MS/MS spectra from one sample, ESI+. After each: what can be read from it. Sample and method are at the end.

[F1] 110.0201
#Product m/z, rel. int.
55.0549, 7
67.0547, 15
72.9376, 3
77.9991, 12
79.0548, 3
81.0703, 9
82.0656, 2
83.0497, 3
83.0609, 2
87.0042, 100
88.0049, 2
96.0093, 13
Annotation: Probably not a sample metabolite as such: magnesium adduct ion, MgC2H4N3O+. A better scan would help confirm this. Confidence 0.90. Elutes at 2.9 min.

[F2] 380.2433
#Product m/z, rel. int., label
58.9411, 4, 
167.0305, 5, 
224.1645, 10, C13H22NO2+
242.1767, 7, 
260.1860, 64, C13H26NO4+
261.1888, 6, 
299.0300, 5, 
380.2452, 100, C21H34NO5+ precursor
Annotation: Ion formula probably C21H34NO5+. A better scan would help confirm this. Confidence 0.73. Elutes at 2.9 min.
Possible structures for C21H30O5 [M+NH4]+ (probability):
  Hydrocortisone, CC12CCC(=O)C=C1CCC1C2C(O)CC2(C)C1CCC2(O)C(=O)CO: 13%
  none of these: 87%

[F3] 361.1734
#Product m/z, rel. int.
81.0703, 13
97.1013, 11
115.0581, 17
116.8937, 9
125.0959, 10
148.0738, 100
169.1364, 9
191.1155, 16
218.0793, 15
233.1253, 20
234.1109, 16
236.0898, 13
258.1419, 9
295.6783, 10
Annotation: Ranked ion formulas (unconfirmed): C17H26N2NaO5+, score 0.08. By mass alone: 97.1013 C7H13+, 81.0703 C6H9+. Elutes at 2.9 min.

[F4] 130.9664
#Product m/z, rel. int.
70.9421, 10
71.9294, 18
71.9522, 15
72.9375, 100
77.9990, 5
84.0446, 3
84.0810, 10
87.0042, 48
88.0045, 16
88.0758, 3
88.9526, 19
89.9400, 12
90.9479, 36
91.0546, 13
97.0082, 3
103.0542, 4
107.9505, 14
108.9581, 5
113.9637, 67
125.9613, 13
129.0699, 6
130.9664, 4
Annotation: Reads as inorganic or metal-containing ion. Confidence 0.80. Elutes at 3.0 min.

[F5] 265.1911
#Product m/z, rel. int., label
55.0548, 24, C4H7+
83.0494, 11, C5H7O+
100.8697, 3, 
101.0598, 41, C5H9O2+
109.0762, 6, C6H9N2+
120.9256, 3, 
165.1386, 49, C10H17N2+
265.1910, 100, C15H25N2O2+ precursor
Annotation: Ion formula probably C15H25N2O2+. Confidence 0.63. Elutes at 3.0 min.

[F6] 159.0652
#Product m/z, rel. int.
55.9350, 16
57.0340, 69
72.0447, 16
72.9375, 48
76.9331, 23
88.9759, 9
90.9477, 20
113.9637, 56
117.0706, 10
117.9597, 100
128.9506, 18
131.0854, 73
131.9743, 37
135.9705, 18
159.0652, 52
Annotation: Ion formula probably C7H11O4+. A better scan would help confirm this. Elutes at 3.0 min.

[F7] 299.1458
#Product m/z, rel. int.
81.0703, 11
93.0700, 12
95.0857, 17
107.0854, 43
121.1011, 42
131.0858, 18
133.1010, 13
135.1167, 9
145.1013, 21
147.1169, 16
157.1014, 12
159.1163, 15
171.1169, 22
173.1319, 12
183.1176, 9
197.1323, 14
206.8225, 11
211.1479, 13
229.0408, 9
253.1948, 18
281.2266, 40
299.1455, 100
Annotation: By mass alone: 173.1319 C13H17+, 171.1169 C13H15+, 159.1163 C12H15+, 157.1014 C12H13+, 147.1169 C11H15+, 145.1013 C11H13+, 135.1167 C10H15+, 133.1010 C10H13+, 131.0858 C10H11+, 121.1011 C9H13+, 107.0854 C8H11+, 95.0857 C7H11+, 93.0700 C7H9+, 81.0703 C6H9+. Elutes at 3.0 min.

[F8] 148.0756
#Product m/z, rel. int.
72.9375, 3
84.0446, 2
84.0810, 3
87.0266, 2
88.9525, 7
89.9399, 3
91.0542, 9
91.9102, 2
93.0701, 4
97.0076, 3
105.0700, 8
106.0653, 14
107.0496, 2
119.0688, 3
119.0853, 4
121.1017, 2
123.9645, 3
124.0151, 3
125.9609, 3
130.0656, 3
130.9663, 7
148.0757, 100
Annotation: Ion formula C9H10NO+; adduct and structure open. Elutes at 3.0 min.

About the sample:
Organism: Rattus norvegicus
Acquired on: Q Exactive
Preparation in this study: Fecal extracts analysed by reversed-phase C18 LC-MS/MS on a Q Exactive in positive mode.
Material: feces
Treatment: prebiotic diet
Setting: chronic disruption of rhythms
Data set: ONR Primary - Rat - fecal
Keywords: ONR, Stool, metabolomics, sleep, GNPS
MassIVE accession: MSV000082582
